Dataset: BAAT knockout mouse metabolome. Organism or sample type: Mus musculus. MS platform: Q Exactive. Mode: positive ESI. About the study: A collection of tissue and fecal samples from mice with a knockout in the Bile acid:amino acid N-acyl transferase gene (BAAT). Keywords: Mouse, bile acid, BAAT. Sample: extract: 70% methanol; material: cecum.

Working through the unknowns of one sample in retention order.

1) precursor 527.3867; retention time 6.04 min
81.0697: 129 (C6H9+)
93.0697: 90 (C7H9+)
95.0854: 147 (C7H11+)
98.0598: 365 (C5H8NO+)
105.0697: 135 (C8H9+)
107.0855: 92 (C8H11+)
108.0476: 992 (C3H10NOS+)
119.0855: 161 (C9H11+)
121.1008: 113 (C9H13+)
135.1170: 94 (C10H15+)
145.1009: 93 (C11H13+)
271.0603: 125
335.2364: 106 (C16H35N2O3S+)
339.2670: 102
382.3083: 595
400.3199: 764 (C26H42NO2+)
418.3302: 97 (C26H44NO3+)
446.3077: 677 (C27H44NO2S+)
456.2554: 158
464.3184: 999 (C27H46NO3S+)
474.2655: 537
482.3283: 219 (C27H48NO4S+)
-> Ion formula probably C29H55N2O4S+. Class: Steroids and steroid derivatives. This scan alone may not settle the call.

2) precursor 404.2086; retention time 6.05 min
56.0497: 148 (C3H6N+)
57.0701: 989 (C4H9+)
67.0543: 215 (C5H7+)
76.0214: 447 (C2H6NS+)
79.0541: 169 (C6H7+)
84.0444: 486 (C4H6NO+)
95.0854: 161 (C7H11+)
97.0647: 984 (C6H9O+)
107.0854: 117 (C8H11+)
113.0595: 196 (C6H9O2+)
118.0321: 253 (C4H8NOS+)
120.0805: 217 (C8H10N+)
121.1010: 134 (C9H13+)
122.0269: 999 (C3H8NO2S+)
125.0595: 180 (C7H9O2+)
127.1116: 775 (C8H15O+)
130.0498: 900 (C5H8NO3+)
164.0374: 644 (C5H10NO3S+)
177.1637: 213 (C13H21+)
223.1688: 424 (C14H23O2+)
241.1788: 423 (C14H25O3+)
245.1280: 144
-> Likely formula C19H33NO6S ([M+H]+, ion C19H34NO6S+).

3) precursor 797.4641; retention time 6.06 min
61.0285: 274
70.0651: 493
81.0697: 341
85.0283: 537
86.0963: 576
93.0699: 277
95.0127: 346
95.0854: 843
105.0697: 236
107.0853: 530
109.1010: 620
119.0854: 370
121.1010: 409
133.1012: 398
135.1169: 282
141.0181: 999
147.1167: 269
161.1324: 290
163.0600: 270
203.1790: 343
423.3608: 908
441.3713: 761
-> Fragments with one fitting formula: 163.0600 C6H11O5+, 161.1324 C12H17+, 147.1167 C11H15+, 141.0181 C6H5O4+, 135.1169 C10H15+, 133.1012 C10H13+, 121.1010 C9H13+, 119.0854 C9H11+, 109.1010 C8H13+, 107.0853 C8H11+, 105.0697 C8H9+, 95.0854 C7H11+, 95.0127 C5H3O2+, 93.0699 C7H9+, 86.0963 C5H12N+, 85.0283 C4H5O2+, 81.0697 C6H9+, 70.0651 C4H8N+, 61.0285 C2H5O2+. Possible markers: 163.0600 (hexose oxonium), 86.0963 (leucine or isoleucine immonium), 70.0651 (proline immonium). No formula scored well. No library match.

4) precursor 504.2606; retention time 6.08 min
67.0542: 112 (C5H7+)
79.0541: 113 (C6H7+)
81.0699: 161 (C6H9+)
84.0442: 251
93.0699: 162 (C7H9+)
95.0854: 145 (C7H11+)
102.0549: 112
105.0697: 124 (C8H9+)
107.0855: 101 (C8H11+)
119.0855: 100 (C9H11+)
121.1011: 81 (C9H13+)
130.0501: 156
145.1013: 111 (C11H13+)
148.0604: 243
159.1165: 116 (C12H15+)
211.1481: 137 (C16H19+)
335.2362: 139
353.2462: 430
371.2566: 999
389.2667: 102
424.3056: 458 (C24H42NO5+)
486.3220: 340
-> The ion is C24H42NO8S+. Class: Steroids and steroid derivatives.

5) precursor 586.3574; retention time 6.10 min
67.0543: 112 (C5H7+)
81.0697: 223 (C6H9+)
93.0699: 160 (C7H9+)
95.0855: 205 (C7H11+)
105.0697: 161 (C8H9+)
107.0853: 168 (C8H11+)
109.1010: 103 (C8H13+)
119.0853: 156 (C9H11+)
121.1010: 175 (C9H13+)
133.1012: 114 (C10H13+)
135.1169: 157 (C10H15+)
141.0179: 102 (C6H5O4+)
145.1008: 100 (C11H13+)
147.1169: 133 (C11H15+)
159.1167: 95 (C12H15+)
161.1326: 149 (C12H17+)
175.1480: 101 (C13H19+)
201.1634: 133 (C15H21+)
339.2674: 147
357.2780: 680 (C24H37O2+)
515.2995: 999 (C30H43O7+)
533.3088: 239 (C30H45O8+)
-> Tentatively chenodeoxycholoyl-24-O-(beta-glucuronate), CC(CCC(=O)OC1OC(C(=O)O)C(O)C(O)C1O)C1CCC2C3C(O)CC4CC(O)CCC4(C)C3CCC12C or a related isomer (C30H48O10, [M+NH4]+). Class: Steroids and steroid derivatives.
Structure candidates for C30H48O10 [M+NH4]+, most likely first: chenodeoxycholoyl-24-O-(beta-glucuronate), CC(CCC(=O)OC1OC(C(=O)O)C(O)C(O)C1O)C1CCC2C3C(O)CC4CC(O)CCC4(C)C3CCC12C, p=22%; hyodeoxycholate 6-O-(beta-glucuronate), CC(CCC(=O)O)C1CCC2C3CC(OC4OC(C(=O)O)C(O)C(O)C4O)C4CC(O)CCC4(C)C3CCC12C, p=13%; hyodeoxycholoyl-24-O-(beta-glucuronate), CC(CCC(=O)OC1OC(C(=O)O)C(O)C(O)C1O)C1CCC2C3CC(O)C4CC(O)CCC4(C)C3CCC12C, p=8%; deoxycholoyl-24-O-(beta-glucuronate), CC(CCC(=O)OC1OC(C(=O)O)C(O)C(O)C1O)C1CCC2C3CCC4CC(O)CCC4(C)C3CC(O)C12C, p=8%; CC(CCC(=O)O)C1CCC2C3C(O)CC4CC(OC5OC(C(=O)O)C(O)C(O)C5O)CCC4(C)C3CCC12C, p=6%; none of these, p=43%

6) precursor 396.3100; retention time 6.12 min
67.0541: 44 (C5H7+)
81.0699: 70 (C6H9+)
95.0853: 88 (C7H11+)
107.0851: 60 (C8H11+)
109.1014: 48 (C8H13+)
119.0852: 43 (C9H11+)
143.0854: 122 (C11H11+)
145.1010: 150 (C11H13+)
147.1169: 48 (C11H15+)
157.1012: 77 (C12H13+)
159.1166: 126 (C12H15+)
171.1163: 92 (C13H15+)
173.1329: 50 (C13H17+)
185.1326: 95 (C14H17+)
197.1332: 60 (C15H17+)
253.1680: 55
253.1945: 999
271.2054: 380
307.2410: 44 (C23H31+)
325.2517: 336 (C23H33O+)
343.2627: 641 (C23H35O2+)
361.2728: 251 (C23H37O3+)
-> Likely formula C23H38O4 ([M+NH4]+, ion C23H42NO4+). Class: Steroids and steroid derivatives.

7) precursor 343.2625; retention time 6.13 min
57.0700: 126 (C4H9+)
71.0854: 60 (C5H11+)
81.0697: 71 (C6H9+)
83.0853: 79 (C6H11+)
93.0697: 76 (C7H9+)
95.0854: 138 (C7H11+)
105.0698: 87 (C8H9+)
107.0854: 71 (C8H11+)
109.1010: 61 (C8H13+)
131.0854: 71 (C10H11+)
143.0854: 189 (C11H11+)
145.1011: 152 (C11H13+)
157.1009: 107 (C12H13+)
159.1167: 135 (C12H15+)
171.1165: 161 (C13H15+)
185.1323: 138 (C14H17+)
197.1320: 83 (C15H17+)
240.2317: 999
253.1946: 918 (C19H25+)
271.2052: 315 (C19H27O+)
325.2517: 266 (C23H33O+)
343.2626: 345 (precursor)
-> Likely formula C23H38O4 ([M+H-2H2O]+, ion C23H35O2+). Class: Steroids and steroid derivatives.
Structure candidates for C23H38O4 [M+H-2H2O]+, most likely first: CC(=O)C(C)C1CCC2C3C(O)CC4CC(O)CCC4(C)C3CC(O)C12C (in silico), p=15%; CC(C1CO1)C1CCC2C3C(O)CC4CC(O)CCC4(C)C3CC(O)C12C (in silico), p=6%; none of these, p=79%

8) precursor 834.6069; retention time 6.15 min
81.0697: 73 (C6H9+)
93.0697: 72 (C7H9+)
95.0856: 54 (C7H11+)
105.0697: 55 (C8H9+)
107.0853: 93 (C8H11+)
109.1013: 46 (C8H13+)
119.0854: 54 (C9H11+)
131.0855: 42 (C10H11+)
133.1010: 51 (C10H13+)
145.1007: 73 (C11H13+)
147.1168: 64 (C11H15+)
159.1168: 74 (C12H15+)
185.1326: 48 (C14H17+)
199.1482: 42 (C15H19+)
213.1630: 105 (C16H21+)
245.1538: 49 (C16H21O2+)
319.2392: 38
337.2522: 55 (C24H33O+)
355.2621: 999 (C24H35O2+)
373.2725: 579 (C24H37O3+)
391.2835: 50 (C24H39O4+)
426.3196: 264 (C24H44NO5+)
-> [2M+NH4]+ of C24H40O5; best candidate, uncertain: cholic acid, CC(CCC(=O)O)C1CCC2C3C(O)CC4CC(O)CCC4(C)C3CC(O)C12C. Class: Steroids and steroid derivatives. Another ion of the same compound would help confirm this.

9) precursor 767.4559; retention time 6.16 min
73.0284: 205 (C3H5O2+)
81.0697: 319 (C6H9+)
93.0698: 242 (C7H9+)
95.0126: 237 (C5H3O2+)
95.0854: 764 (C7H11+)
105.0698: 227 (C8H9+)
107.0854: 481 (C8H11+)
109.1010: 528 (C8H13+)
119.0854: 322 (C9H11+)
121.1010: 365 (C9H13+)
133.1009: 325 (C10H13+)
135.1165: 334 (C10H15+)
141.0181: 762 (C6H5O4+)
147.1167: 293 (C11H15+)
149.1322: 268 (C11H17+)
161.1324: 247 (C12H17+)
163.1478: 234 (C12H19+)
175.1479: 214 (C13H19+)
189.1631: 222 (C14H21+)
203.1790: 348 (C15H23+)
423.3616: 940 (C30H47O+)
441.3717: 999 (C30H49O2+)
-> Likely Soyasaponin IV, CC1(C)CC(O)C2(C)CCC3(C)C(=CCC4C5(C)CCC(OC6OC(C(=O)O)C(O)C(O)C6OC6OCC(O)C(O)C6O)C(C)(CO)C5CCC43C)C2C1 or a close isomer (C41H66O13, [M+H]+). Class: Prenol lipids.
Structure candidates for C41H66O13 [M+H]+, most likely first: Soyasaponin IV, CC1(C)CC(O)C2(C)CCC3(C)C(=CCC4C5(C)CCC(OC6OC(C(=O)O)C(O)C(O)C6OC6OCC(O)C(O)C6O)C(C)(CO)C5CCC43C)C2C1, p=18%; none of these, p=82%

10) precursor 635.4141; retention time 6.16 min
67.0542: 250 (C5H7+)
81.0698: 430 (C6H9+)
93.0697: 293 (C7H9+)
95.0126: 353 (C5H3O2+)
95.0854: 884 (C7H11+)
105.0699: 278 (C8H9+)
107.0853: 454 (C8H11+)
109.1010: 655 (C8H13+)
119.0855: 394 (C9H11+)
121.1010: 413 (C9H13+)
133.1010: 411 (C10H13+)
135.1166: 360 (C10H15+)
141.0181: 999 (C6H5O4+)
147.1167: 323 (C11H15+)
149.1322: 274 (C11H17+)
161.1321: 346 (C12H17+)
175.1474: 250 (C13H19+)
203.1792: 497 (C15H23+)
217.1942: 235 (C16H25+)
229.1947: 254 (C17H25+)
423.3611: 763 (C30H47O+)
441.3723: 562 (C30H49O2+)
-> Likely formula C36H58O9 ([M+H]+, ion C36H59O9+).
Structure candidates for C36H58O9 [M+H]+, most likely first: soyasapogenol B 3-O-beta-glucuronide, CC1(C)CC(O)C2(C)CCC3(C)C(=CCC4C5(C)CCC(OC6OC(C(=O)O)C(O)C(O)C6O)C(C)(CO)C5CCC43C)C2C1, p=17%; none of these, p=83%

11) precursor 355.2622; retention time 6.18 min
65.0386: 89 (C5H5+)
67.0543: 74 (C5H7+)
79.0541: 77 (C6H7+)
81.0698: 135 (C6H9+)
91.0543: 71 (C7H7+)
93.0697: 133 (C7H9+)
95.0854: 121 (C7H11+)
105.0697: 187 (C8H9+)
107.0853: 128 (C8H11+)
111.0439: 138 (C6H7O2+)
119.0855: 140 (C9H11+)
131.0857: 75 (C10H11+)
133.1012: 98 (C10H13+)
145.1014: 127 (C11H13+)
147.1174: 73 (C11H15+)
157.1013: 88 (C12H13+)
159.1168: 94 (C12H15+)
199.1481: 79 (C15H19+)
213.1638: 96 (C16H21+)
261.0213: 275
337.2513: 75 (C24H33O+)
355.2623: 999 (precursor)
-> The ion is C24H35O2+. Class: Steroids and steroid derivatives. May be an in-source fragment.

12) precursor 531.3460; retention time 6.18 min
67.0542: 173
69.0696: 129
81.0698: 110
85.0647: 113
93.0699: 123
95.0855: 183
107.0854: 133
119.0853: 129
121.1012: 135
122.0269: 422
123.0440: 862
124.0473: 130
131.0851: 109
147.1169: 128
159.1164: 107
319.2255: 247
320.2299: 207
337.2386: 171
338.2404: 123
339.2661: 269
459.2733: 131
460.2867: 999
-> Fragments with one fitting formula: 159.1164 C12H15+, 147.1169 C11H15+, 131.0851 C10H11+, 123.0440 C7H7O2+, 121.1012 C9H13+, 119.0853 C9H11+, 107.0854 C8H11+, 95.0855 C7H11+, 93.0699 C7H9+, 85.0647 C5H9O+, 81.0698 C6H9+, 69.0696 C5H9+, 67.0542 C5H7+. No formula scored well. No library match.

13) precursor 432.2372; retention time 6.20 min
69.0335: 77 (C4H5O+)
79.0541: 29
83.0492: 29
85.0282: 29
93.0697: 102 (C7H9+)
105.0698: 999 (C8H9+)
111.0438: 28
121.0646: 247 (C8H9O+)
129.0546: 31
147.0653: 32
267.1220: 42 (C14H19O5+)
387.1792: 63 (C22H27O6+)
-> Ion formula probably C24H34NO6+.

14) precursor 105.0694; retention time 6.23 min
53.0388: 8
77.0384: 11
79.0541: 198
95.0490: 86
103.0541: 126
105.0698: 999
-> The ion is C8H9+. May be an in-source fragment.

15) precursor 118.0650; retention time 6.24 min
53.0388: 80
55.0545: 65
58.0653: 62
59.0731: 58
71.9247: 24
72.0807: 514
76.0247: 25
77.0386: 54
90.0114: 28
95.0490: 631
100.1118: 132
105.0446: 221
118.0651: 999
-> The ion is C8H8N+.

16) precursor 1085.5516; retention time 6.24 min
61.0285: 157 (C2H5O2+)
81.0697: 205 (C6H9+)
85.0283: 496 (C4H5O2+)
91.0390: 151 (C3H7O3+)
95.0854: 444 (C7H11+)
97.0283: 149 (C5H5O2+)
101.0232: 233 (C4H5O3+)
105.0697: 170 (C8H9+)
107.0854: 260 (C8H11+)
109.1011: 253 (C8H13+)
119.0854: 168 (C9H11+)
121.1012: 185 (C9H13+)
127.0389: 511 (C6H7O3+)
133.1011: 206 (C10H13+)
135.1166: 148 (C10H15+)
141.0181: 307 (C6H5O4+)
145.0495: 569 (C6H9O4+)
147.1166: 189 (C11H15+)
201.1636: 180 (C15H21+)
203.1791: 156 (C15H23+)
405.3509: 249 (C30H45+)
423.3612: 999 (C30H47O+)
-> Likely formula C54H84O22 ([M+H]+, ion C54H85O22+).
Structure candidates for C54H84O22 [M+H]+, most likely first: CC1=C(O)C(=O)CC(OC2CC(C)(C)CC3C4=CCC5C6(C)CCC(OC7OC(C(=O)O)C(O)C(O)C7OC7OC(CO)C(O)C(O)C7OC7OC(CO)C(O)C(O)C7O)C(C)(CO)C6CCC5(C)C4(C)CCC23C)O1, p=23%; CC1=C(O)C(=O)CC(OC23CCC(C)(C)CC2C2=CCC4C5(C)CCC(OC6OC(C(=O)O)C(O)C(O)C6OC6OC(CO)C(O)C(O)C6OC6OC(CO)C(O)C(O)C6O)C(C)(CO)C5CCC4(C)C2(C)CC3C)O1, p=3%; none of these, p=74%

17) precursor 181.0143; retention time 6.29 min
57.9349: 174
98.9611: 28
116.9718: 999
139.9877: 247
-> Reads as inorganic or metal-containing ion.

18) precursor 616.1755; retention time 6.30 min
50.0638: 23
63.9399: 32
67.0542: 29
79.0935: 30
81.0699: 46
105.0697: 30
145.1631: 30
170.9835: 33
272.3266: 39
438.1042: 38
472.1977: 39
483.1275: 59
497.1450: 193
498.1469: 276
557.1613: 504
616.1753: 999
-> Fragments with one fitting formula: 105.0697 C8H9+, 81.0699 C6H9+, 67.0542 C5H7+. Formula candidates: C28H30N3O13+ 0.14. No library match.

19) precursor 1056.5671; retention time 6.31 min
71.0491: 197 (C4H7O+)
81.0701: 255 (C6H9+)
85.0284: 556 (C4H5O2+)
93.0698: 186 (C7H9+)
95.0130: 230 (C5H3O2+)
95.0855: 686 (C7H11+)
101.0235: 277 (C4H5O3+)
105.0701: 232 (C8H9+)
107.0854: 306 (C8H11+)
109.1010: 372 (C8H13+)
119.0858: 239 (C9H11+)
121.1012: 317 (C9H13+)
127.0389: 606 (C6H7O3+)
133.1017: 256 (C10H13+)
135.1171: 205 (C10H15+)
141.0182: 346 (C6H5O4+)
145.0495: 603 (C6H9O4+)
149.1330: 181 (C11H17+)
177.1646: 181 (C13H21+)
201.1643: 263 (C15H21+)
405.3528: 256
423.3615: 999 (C30H47O+)
-> Likely formula C53H82O20 ([M+NH4]+, ion C53H86NO20+).
Structure candidates for C53H82O20 [M+NH4]+, most likely first: 3-Rha(1-2)Ara(1-2)GluA-22-DDMP Soyasaponenol B (NMR), CC1=C(O)C(=O)CC(OC2CC(C)(C)CC3C4=CCC5C6(C)CCC(OC7OC(C(=O)O)C(O)C(O)C7OC7OCC(O)C(O)C7OC7OC(C)C(O)C(O)C7O)C(C)(CO)C6CCC5(C)C4(C)CCC23C)O1, p=17%; none of these, p=83%

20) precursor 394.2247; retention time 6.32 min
55.0546: 88 (C4H7+)
57.0338: 54 (C3H5O+)
60.0810: 151
67.0542: 264 (C5H7+)
69.0701: 88 (C5H9+)
79.0544: 93 (C6H7+)
81.0697: 276 (C6H9+)
85.0283: 999 (C4H5O2+)
91.0543: 51 (C7H7+)
91.0630: 42
93.0698: 127 (C7H9+)
95.0854: 194 (C7H11+)
107.0858: 63 (C8H11+)
109.1012: 126 (C8H13+)
119.0858: 36
121.1016: 33
123.1169: 40
135.1171: 70 (C10H15+)
144.1023: 32
277.2148: 111
279.2311: 41
359.1877: 140 (C18H31O5S+)
-> Likely formula C18H32O6S ([M+NH4]+, ion C18H36NO6S+). This scan alone may not settle the call.

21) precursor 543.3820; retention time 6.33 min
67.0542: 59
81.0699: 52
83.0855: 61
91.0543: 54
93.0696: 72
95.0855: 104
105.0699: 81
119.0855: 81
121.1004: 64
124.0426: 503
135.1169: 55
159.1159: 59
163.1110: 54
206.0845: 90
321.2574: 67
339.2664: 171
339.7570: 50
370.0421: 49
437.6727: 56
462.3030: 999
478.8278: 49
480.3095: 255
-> Fragments with one fitting formula: 135.1169 C10H15+, 119.0855 C9H11+, 105.0699 C8H9+, 95.0855 C7H11+, 93.0696 C7H9+, 91.0543 C7H7+, 83.0855 C6H11+, 81.0699 C6H9+, 67.0542 C5H7+. No formula scored well. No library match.

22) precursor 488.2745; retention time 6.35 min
67.0544: 34
69.0700: 83 (C5H9+)
70.0650: 395 (C4H8N+)
81.0699: 33
86.0963: 999 (C5H12N+)
91.0544: 26
91.0699: 35
93.0699: 24
116.0705: 814 (C5H10NO2+)
119.0854: 20
232.1340: 21
-> Ion formula probably C26H38N3O6+. Class: Carboxylic acids and derivatives.
